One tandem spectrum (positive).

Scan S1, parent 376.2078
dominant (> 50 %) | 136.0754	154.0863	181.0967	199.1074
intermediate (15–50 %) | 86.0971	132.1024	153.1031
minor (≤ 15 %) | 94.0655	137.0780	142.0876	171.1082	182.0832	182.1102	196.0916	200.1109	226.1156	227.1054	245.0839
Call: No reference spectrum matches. Tentative formulas, best first: C16H30N3O7+ (score 0.63, explains 52%). If C16H30N3O7+: main product ions: 199.1074 C9H15N2O3+, 196.0916 C5H14N3O5+, 181.0967 C9H13N2O2+, 154.0863 C8H12NO2+, 136.0754 C8H10NO+, 132.1024 C6H14NO2+, 94.0655 C6H8N+, 86.0971 C5H12N+. It comes off at 24 s.

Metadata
Source: Mus musculus
Mass spectrometer: impact
Run details: material: caecum tissue; health: healthy; method: C18 RP-UHPLC, Bruker Maxis Impact, positive ESI; extract: methanol-water (1:1)
Title: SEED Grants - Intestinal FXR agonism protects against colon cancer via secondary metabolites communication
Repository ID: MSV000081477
